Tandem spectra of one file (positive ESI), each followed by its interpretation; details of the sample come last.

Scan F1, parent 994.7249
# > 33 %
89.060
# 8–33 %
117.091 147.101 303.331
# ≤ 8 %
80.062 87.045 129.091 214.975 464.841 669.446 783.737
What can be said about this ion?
Fragments with one fitting formula: 129.091 C7H13O2+, 117.091 C6H13O2+, 89.060 C4H9O2+, 87.045 C4H7O2+. No formula scored well. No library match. Retention 5.1 min.

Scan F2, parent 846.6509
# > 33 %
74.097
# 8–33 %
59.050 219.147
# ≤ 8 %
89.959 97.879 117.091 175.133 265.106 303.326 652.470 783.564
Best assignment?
Fragments with one fitting formula: 117.091 C6H13O2+, 74.097 C4H12N+. No formula scored well. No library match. Retention 4.8 min.

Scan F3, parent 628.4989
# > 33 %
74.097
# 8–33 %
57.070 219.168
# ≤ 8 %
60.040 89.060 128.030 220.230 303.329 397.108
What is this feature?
Ion formula probably C32H70NO10+. This spectrum alone may not be enough to confirm it. Confidence 0.66. Retention 4.9 min.
Peak formulas, by exact mass: 57.070: C4H9+

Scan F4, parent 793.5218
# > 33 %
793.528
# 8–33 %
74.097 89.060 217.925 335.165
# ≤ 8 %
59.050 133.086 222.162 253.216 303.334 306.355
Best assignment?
Fragments with one fitting formula: 133.086 C6H13O3+, 89.060 C4H9O2+, 74.097 C4H12N+. No formula scored well. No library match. Retention 5.0 min.

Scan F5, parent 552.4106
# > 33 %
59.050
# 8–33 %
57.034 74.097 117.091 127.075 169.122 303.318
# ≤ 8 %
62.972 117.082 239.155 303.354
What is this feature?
Fragments with one fitting formula: 127.075 C7H11O2+, 117.091 C6H13O2+, 74.097 C4H12N+. No formula scored well. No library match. Retention 5.0 min.

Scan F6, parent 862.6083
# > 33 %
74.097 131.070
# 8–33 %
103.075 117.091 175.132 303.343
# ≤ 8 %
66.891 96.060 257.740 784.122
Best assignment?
Ion formula probably C42H88NO16+. Confidence 0.57. Retention 5.0 min.
Peak formulas, by exact mass: 175.132: C9H19O3+; 131.070: C6H11O3+; 117.091: C6H13O2+; 103.075: C5H11O2+

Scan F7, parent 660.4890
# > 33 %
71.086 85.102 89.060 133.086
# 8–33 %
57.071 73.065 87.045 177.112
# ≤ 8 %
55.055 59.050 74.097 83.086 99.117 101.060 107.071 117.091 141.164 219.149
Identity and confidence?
[M+NH4]+ of C32H66O12; a weak lead is CCCCCCCCCCOCCOCCOCCOCCOCCOCCOCCOCCOCCOCCOCCO or something close to it. Likely class: Organooxygen compounds. Confidence 0.61. Retention 4.9 min.
Peak formulas, by exact mass: 177.112: C8H17O4+; 141.164: C10H21+; 133.086: C6H13O3+; 117.091: C6H13O2+; 101.060: C5H9O2+; 99.117: C7H15+; 89.060: C4H9O2+; 87.045: C4H7O2+; 85.102: C6H13+; 83.086: C6H11+; 73.065: C4H9O+; 71.086: C5H11+; 57.071: C4H9+
Possible structures for C32H66O12 [M+NH4]+ (probability): CCCCCCCCCCOCCOCCOCCOCCOCCOCCOCCOCCOCCOCCOCCO, p=61%; something else, p=39%

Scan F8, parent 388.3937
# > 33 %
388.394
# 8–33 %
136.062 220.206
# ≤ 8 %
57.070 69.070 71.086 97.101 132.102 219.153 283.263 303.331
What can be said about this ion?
Ion formula probably C27H50N+. Retention 5.1 min.

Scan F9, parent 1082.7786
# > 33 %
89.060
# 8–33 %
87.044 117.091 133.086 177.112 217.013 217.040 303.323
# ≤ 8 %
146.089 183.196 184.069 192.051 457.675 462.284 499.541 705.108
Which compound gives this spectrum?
Fragments with one fitting formula: 133.086 C6H13O3+, 89.060 C4H9O2+, 87.044 C4H7O2+. No formula scored well. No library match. Retention 5.1 min.

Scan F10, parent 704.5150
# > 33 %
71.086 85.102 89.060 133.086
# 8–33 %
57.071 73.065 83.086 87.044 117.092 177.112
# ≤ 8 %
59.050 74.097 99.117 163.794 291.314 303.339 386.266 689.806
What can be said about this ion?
[M+NH4]+ of C34H70O13; a weak lead is CCCCCCCCCCOCCOCCOCCOCCOCCOCCOCCOCCOCCOCCOCCOCCO or something close to it. Likely class: Organooxygen compounds. Confidence 0.57. Retention 4.8 min.
Peak formulas, by exact mass: 177.112: C8H17O4+; 133.086: C6H13O3+; 117.092: C6H13O2+; 99.117: C7H15+; 89.060: C4H9O2+; 87.044: C4H7O2+; 85.102: C6H13+; 83.086: C6H11+; 73.065: C4H9O+; 71.086: C5H11+; 59.050: C3H7O+; 57.071: C4H9+
Possible structures for C34H70O13 [M+NH4]+ (probability): CCCCCCCCCCOCCOCCOCCOCCOCCOCCOCCOCCOCCOCCOCCOCCO, p=57%; something else, p=43%

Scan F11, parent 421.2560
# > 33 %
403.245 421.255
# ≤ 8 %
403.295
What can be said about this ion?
Ion formula probably C22H38NaO6+. Confidence 0.89. Retention 4.9 min.
Peak formulas, by exact mass: 421.255: precursor; 403.245: C22H36NaO5+

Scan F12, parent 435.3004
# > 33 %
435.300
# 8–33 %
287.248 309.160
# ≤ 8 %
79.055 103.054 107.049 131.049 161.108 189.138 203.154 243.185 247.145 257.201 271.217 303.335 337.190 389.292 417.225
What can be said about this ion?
The ion is C28H39N2O2+. Confidence 0.98. Retention 4.9 min.
Peak formulas, by exact mass: 435.300: precursor; 309.160: C19H21N2O2+; 271.217: C18H27N2+; 257.201: C17H25N2+; 247.145: C14H19N2O2+; 243.185: C16H23N2+; 203.154: C13H19N2+; 189.138: C12H17N2+; 161.108: C10H13N2+; 131.049: C9H7O+; 107.049: C7H7O+; 103.054: C8H7+; 79.055: C6H7+

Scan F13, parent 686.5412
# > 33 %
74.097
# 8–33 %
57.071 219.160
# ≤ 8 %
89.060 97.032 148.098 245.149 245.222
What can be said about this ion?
Ion formula probably C35H76NO11+. Confidence 0.57. Retention 5.0 min.
Peak formulas, by exact mass: 219.160: C11H23O4+; 89.060: C4H9O2+; 57.071: C4H9+

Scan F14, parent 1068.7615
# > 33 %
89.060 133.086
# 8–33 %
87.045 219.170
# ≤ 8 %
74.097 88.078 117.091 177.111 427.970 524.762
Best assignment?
Fragments with one fitting formula: 133.086 C6H13O3+, 117.091 C6H13O2+, 89.060 C4H9O2+, 87.045 C4H7O2+. No formula scored well. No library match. Retention 4.9 min.

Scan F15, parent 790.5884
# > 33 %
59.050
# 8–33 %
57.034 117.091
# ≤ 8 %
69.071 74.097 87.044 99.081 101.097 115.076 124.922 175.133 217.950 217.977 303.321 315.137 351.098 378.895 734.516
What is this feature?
[M+NH4]+ of C39H80O14; a weak lead is CC(O)COC(C)COC(C)COC(C)COC(C)COC(C)COC(C)COC(C)COC(C)COC(C)COC(C)COC(C)COC(C)CO or something close to it. Likely class: Organooxygen compounds. Confidence 0.53. Retention 5.0 min.
Peak formulas, by exact mass: 117.091: C6H13O2+; 99.081: C6H11O+; 59.050: C3H7O+; 57.034: C3H5O+
Possible structures for C39H80O14 [M+NH4]+ (probability): CC(O)COC(C)COC(C)COC(C)COC(C)COC(C)COC(C)COC(C)COC(C)COC(C)COC(C)COC(C)COC(C)CO, p=44%; something else, p=56%

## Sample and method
Source: Staphylococcus
MS platform: Q Exactive HF
Preparation in this study: Butanol extraction of culture supernatant; LC-MS/MS on Q Exactive HF.
Dataset: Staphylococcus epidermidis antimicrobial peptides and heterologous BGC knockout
